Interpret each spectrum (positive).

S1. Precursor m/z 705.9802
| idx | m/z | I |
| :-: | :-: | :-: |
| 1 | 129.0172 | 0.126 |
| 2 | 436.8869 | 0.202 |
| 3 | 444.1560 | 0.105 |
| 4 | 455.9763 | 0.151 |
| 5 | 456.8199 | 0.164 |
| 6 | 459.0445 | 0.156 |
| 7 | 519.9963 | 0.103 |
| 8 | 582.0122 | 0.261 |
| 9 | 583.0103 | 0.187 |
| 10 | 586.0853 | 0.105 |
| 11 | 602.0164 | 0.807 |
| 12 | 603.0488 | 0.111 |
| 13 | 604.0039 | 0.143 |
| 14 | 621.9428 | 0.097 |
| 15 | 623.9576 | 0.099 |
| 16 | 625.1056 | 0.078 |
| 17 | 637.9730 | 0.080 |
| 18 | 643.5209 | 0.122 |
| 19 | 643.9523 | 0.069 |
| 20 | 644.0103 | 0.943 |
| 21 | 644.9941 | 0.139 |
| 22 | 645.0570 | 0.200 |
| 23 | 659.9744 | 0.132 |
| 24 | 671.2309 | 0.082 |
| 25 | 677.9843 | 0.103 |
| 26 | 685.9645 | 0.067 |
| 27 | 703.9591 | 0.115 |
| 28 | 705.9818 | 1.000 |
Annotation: Precursor loses CO to 677.9843, CH2O2 to 659.9744. RT 1.1 min.

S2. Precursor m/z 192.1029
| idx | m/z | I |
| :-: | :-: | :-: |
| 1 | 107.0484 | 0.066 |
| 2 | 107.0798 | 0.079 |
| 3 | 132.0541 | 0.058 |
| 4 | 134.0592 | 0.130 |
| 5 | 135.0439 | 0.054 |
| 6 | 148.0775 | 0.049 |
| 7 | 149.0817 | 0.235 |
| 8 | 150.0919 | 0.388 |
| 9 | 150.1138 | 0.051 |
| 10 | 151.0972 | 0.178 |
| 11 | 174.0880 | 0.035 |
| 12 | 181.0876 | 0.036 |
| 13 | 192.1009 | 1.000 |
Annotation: Ion formula C11H14NO2+; adduct and structure open. A better scan would help confirm this. RT 2.4 min.

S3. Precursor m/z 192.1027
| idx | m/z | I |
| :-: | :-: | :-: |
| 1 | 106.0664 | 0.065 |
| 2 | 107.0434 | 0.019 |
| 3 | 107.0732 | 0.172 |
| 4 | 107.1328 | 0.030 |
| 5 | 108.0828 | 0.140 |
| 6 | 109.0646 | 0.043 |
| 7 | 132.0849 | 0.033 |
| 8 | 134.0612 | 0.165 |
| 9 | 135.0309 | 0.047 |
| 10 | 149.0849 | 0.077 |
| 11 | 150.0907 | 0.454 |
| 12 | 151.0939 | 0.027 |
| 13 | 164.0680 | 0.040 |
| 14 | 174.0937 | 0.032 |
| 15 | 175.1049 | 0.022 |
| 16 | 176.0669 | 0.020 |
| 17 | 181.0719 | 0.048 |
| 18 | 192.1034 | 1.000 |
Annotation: Ion formula C11H14NO2+; adduct and structure open. Class: Pyridines and derivatives. A better scan would help confirm this. RT 2.4 min.
Fragment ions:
106.0664 = C7H8N+ loss of C4H6O2
109.0646 = C7H9O+ loss of C4H5NO
134.0612 = C8H8NO+ loss of C3H6O
150.0907 = C9H12NO+ loss of C2H2O
192.1034 = precursor

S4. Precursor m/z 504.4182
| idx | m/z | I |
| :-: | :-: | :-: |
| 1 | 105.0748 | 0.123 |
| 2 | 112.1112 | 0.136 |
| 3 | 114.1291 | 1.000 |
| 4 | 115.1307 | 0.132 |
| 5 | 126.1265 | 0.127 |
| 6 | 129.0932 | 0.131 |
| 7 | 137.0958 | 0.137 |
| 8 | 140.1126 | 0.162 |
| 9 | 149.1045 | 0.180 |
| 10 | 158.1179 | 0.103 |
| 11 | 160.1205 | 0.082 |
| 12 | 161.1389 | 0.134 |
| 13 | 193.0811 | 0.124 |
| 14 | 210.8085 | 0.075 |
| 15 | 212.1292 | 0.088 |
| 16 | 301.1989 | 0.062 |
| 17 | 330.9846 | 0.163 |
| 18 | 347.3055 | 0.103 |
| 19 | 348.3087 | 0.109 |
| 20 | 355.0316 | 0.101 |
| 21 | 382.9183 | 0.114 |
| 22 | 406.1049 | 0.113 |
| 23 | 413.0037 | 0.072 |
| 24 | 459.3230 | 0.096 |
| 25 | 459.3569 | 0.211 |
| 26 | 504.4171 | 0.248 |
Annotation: Low-mass fragments fit 161.1389 C6H17N4O+, 126.1265 C8H16N+, 112.1112 C7H14N+. RT 3.1 min.

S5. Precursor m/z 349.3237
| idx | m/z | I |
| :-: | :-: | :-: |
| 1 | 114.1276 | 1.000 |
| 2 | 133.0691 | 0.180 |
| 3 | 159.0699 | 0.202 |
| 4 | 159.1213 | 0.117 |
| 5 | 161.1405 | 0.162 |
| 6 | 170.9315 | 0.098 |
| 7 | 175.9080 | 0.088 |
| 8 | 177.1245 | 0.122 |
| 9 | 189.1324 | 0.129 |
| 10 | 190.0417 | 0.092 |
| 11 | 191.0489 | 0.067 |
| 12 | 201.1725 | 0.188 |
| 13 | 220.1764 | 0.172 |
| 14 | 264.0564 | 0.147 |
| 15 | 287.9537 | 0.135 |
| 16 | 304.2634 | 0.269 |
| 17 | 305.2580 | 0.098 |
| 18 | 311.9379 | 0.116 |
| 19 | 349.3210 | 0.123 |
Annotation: Low-mass fragments fit 114.1276 C7H16N+. RT 3.1 min.

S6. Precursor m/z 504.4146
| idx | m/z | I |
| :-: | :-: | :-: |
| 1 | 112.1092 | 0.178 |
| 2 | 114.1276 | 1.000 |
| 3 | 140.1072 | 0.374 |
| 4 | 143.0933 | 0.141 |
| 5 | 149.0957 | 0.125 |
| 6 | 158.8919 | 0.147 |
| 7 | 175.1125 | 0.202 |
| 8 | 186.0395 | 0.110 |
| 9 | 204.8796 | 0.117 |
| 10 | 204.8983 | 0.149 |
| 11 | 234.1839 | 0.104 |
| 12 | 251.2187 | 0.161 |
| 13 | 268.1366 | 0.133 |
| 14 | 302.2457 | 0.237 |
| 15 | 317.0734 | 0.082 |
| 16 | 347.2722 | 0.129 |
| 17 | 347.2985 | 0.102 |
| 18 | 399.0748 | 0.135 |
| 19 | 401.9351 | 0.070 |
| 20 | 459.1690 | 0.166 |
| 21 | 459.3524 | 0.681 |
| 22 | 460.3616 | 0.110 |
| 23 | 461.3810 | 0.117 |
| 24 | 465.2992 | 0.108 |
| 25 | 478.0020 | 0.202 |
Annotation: Best ion formula, uncertain: C30H54N3O3+. RT 3.3 min.

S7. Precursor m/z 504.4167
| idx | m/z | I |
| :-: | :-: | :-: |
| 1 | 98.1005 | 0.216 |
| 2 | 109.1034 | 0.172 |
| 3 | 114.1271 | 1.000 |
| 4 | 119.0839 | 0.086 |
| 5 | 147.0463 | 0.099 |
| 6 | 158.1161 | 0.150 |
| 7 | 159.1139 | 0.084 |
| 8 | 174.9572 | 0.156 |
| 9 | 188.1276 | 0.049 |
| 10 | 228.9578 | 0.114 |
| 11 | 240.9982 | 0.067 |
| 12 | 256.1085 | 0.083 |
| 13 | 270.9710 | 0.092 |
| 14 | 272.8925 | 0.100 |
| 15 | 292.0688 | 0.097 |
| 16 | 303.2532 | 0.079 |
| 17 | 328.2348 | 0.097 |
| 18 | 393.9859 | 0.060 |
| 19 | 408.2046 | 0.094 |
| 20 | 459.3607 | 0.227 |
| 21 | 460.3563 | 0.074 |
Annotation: Precursor loses C2H7N to 459.3607. Low-mass fragments fit 114.1271 C7H16N+. RT 3.3 min.

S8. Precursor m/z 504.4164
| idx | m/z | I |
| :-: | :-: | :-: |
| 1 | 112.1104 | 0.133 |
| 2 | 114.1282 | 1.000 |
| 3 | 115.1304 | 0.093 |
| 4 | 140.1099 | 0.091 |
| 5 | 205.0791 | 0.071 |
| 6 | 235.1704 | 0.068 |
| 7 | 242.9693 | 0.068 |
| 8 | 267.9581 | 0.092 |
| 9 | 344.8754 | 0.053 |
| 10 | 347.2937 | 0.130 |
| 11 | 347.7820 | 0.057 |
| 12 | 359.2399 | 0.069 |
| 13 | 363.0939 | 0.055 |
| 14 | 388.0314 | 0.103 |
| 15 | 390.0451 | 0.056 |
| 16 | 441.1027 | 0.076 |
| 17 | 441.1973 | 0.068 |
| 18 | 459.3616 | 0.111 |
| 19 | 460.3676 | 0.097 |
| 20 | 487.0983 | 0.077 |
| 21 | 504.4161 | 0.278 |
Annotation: Precursor loses C2H7N to 459.3616. Low-mass fragments fit 114.1282 C7H16N+. RT 3.5 min.

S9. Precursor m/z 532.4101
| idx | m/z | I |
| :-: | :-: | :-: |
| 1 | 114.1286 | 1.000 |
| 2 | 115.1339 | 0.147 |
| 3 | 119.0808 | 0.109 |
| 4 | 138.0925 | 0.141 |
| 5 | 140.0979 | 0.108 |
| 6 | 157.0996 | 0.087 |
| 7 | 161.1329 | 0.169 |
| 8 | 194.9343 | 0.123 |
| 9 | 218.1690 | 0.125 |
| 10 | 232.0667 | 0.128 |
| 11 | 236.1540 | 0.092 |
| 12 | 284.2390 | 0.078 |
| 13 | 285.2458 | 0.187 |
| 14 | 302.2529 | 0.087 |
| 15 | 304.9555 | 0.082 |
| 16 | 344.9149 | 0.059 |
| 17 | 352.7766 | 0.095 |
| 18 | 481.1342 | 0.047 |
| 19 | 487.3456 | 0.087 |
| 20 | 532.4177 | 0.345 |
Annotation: Low-mass fragments fit 161.1329 C12H17+, 138.0925 C8H12NO+, 119.0808 C4H11N2O2+, 114.1286 C7H16N+. RT 3.6 min.

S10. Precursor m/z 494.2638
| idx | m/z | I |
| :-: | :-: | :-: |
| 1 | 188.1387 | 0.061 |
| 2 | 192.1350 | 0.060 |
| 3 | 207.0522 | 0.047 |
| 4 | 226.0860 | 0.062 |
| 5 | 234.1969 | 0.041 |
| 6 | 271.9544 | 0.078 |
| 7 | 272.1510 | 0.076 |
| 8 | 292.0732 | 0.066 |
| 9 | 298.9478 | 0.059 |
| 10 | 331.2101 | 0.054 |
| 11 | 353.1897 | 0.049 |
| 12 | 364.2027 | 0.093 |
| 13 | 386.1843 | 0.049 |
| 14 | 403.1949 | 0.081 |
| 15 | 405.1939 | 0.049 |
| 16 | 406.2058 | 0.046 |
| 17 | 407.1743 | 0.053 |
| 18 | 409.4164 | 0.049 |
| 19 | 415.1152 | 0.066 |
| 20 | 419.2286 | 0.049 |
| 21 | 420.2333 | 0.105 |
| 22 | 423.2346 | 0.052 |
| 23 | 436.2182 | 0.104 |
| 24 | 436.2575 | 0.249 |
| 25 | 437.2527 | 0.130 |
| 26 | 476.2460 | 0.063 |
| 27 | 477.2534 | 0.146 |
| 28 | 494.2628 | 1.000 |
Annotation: [M+H]+ of C28H35N3O5; best candidate, uncertain: Paraherquamide, CN1C(=O)C23CC4C1(CN2CCC3(C)O)CC1(C(O)=Nc2c1ccc1c2OC=CC(C)(C)O1)C4(C)C. Class: Azaspirodecane derivatives. A better scan would help confirm this. RT 3.8 min.
Fragment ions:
188.1387 = C8H18N3O2+
192.1350 = C7H18N3O3+
226.0860 = C14H12NO2+
234.1969 = C14H24N3+
353.1897 = C26H25O+
405.1939 = C28H25N2O+ loss of H11NO4
436.2575 = C26H34N3O3+ loss of C2H2O2
494.2628 = precursor
Ranked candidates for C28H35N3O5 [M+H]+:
Paraherquamide, CN1C(=O)C23CC4C1(CN2CCC3(C)O)CC1(C(O)=Nc2c1ccc1c2OC=CC(C)(C)O1)C4(C)C, p=0.70
CN1C(=O)C23CCCCN2C(O)C12CC1(C(=O)Nc4c1ccc1c4OC=CC(C)(C)O1)C(C)(C)C2C3, p=0.05
CN1C(=O)C23CCCC(O)N2CC12CC1(C(=O)Nc4c1ccc1c4OC=CC(C)(C)O1)C(C)(C)C2C3, p=0.03
none of these, p=0.22

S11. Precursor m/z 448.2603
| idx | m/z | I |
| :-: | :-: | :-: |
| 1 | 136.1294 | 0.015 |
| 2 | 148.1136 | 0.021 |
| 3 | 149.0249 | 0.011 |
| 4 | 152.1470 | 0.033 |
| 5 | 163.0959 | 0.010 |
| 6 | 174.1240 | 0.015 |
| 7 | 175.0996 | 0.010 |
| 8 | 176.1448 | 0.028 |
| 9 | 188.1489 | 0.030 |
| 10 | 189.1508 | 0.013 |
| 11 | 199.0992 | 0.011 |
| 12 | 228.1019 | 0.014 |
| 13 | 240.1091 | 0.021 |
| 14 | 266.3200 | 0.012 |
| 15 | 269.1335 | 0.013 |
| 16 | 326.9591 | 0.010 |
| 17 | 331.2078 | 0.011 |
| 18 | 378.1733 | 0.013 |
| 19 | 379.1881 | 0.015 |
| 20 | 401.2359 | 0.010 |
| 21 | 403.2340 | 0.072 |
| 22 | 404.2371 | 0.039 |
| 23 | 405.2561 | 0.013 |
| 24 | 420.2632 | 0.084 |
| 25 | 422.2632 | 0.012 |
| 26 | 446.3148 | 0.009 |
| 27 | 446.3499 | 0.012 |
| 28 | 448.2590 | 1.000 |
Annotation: Precursor loses CO to 420.2632, HNCO to 405.2561. RT 3.9 min.

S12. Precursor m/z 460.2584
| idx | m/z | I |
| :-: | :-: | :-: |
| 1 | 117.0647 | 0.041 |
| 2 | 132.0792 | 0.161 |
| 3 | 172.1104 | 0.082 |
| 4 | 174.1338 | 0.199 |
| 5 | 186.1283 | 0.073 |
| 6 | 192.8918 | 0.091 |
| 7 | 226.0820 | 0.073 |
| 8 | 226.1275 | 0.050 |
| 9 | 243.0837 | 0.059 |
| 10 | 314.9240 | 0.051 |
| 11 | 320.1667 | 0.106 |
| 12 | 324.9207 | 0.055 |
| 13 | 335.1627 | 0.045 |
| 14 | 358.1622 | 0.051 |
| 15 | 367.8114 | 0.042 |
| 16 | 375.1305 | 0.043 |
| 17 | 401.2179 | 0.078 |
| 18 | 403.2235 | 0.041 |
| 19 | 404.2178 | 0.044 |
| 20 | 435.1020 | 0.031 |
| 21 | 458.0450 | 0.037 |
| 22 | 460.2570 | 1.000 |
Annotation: Low-mass fragments fit 174.1338 C6H16N5O+, 117.0647 C4H9N2O2+. RT 4.1 min.

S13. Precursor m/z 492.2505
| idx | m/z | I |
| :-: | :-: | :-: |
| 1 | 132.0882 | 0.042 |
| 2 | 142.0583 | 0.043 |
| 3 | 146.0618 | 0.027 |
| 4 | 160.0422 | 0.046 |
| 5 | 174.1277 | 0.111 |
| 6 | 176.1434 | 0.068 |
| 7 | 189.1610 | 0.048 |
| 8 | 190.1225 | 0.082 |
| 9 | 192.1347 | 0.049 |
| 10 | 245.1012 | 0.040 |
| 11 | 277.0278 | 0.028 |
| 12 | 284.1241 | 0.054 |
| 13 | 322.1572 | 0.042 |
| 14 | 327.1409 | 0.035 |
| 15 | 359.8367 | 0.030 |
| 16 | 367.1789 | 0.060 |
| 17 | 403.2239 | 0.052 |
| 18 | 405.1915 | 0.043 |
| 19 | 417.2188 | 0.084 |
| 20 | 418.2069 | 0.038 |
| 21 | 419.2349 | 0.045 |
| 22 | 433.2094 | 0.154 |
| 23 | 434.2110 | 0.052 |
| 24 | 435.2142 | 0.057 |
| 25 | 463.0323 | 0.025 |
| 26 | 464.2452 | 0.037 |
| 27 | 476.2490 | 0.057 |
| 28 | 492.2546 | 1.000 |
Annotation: Precursor loses C2H5NO2 to 417.2188. Low-mass fragments fit 174.1277 C12H16N+. RT 4.1 min.

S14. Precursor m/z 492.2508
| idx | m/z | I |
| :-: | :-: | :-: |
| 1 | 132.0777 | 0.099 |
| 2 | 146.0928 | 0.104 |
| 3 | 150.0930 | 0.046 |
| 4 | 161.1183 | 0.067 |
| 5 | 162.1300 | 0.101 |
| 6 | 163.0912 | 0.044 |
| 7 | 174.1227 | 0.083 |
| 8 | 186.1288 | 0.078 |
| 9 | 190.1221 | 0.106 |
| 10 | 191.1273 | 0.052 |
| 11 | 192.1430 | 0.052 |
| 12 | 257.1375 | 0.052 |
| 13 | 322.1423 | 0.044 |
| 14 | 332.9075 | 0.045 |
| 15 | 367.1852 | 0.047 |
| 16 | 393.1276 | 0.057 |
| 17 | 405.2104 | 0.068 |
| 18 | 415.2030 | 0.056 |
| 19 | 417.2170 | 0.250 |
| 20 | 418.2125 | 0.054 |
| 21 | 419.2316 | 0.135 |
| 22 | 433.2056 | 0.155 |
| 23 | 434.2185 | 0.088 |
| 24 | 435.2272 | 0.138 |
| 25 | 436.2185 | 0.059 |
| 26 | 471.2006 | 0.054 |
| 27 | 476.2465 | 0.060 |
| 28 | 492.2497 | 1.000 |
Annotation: Precursor loses C2H5NO2 to 417.2170. RT 4.1 min.

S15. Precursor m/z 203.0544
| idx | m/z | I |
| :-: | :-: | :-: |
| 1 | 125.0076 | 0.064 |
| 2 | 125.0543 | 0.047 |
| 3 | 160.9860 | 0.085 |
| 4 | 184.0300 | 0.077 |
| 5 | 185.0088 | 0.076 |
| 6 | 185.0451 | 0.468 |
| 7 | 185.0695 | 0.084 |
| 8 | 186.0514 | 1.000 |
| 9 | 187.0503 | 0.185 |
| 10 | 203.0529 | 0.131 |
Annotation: Precursor loses H2O to 185.0451. Formula candidates: C8H11O6+ (52% of fragment height). The first would be C8H10O6 as [M+H]+. Assuming C8H11O6+: fragments: 185.0451 C8H9O5+, 125.0076 C2H5O6+. RT 4.2 min.

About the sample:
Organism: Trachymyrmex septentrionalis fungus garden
Mass spectrometer: maXis
Preparation in this study: Fungus gardens extracted with dichloromethane:methanol 2:1; UltiMate 3000 UPLC, Kinetex C18 1.7 um 50x2.1 mm column, maXis Q-TOF, ESI positive.
Method: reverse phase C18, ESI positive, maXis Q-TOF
Latitude and longitude as deposited: 34.68 N, 78.60 W
Material: fungus garden
Extract: dichloromethane-methanol 2:1
Project: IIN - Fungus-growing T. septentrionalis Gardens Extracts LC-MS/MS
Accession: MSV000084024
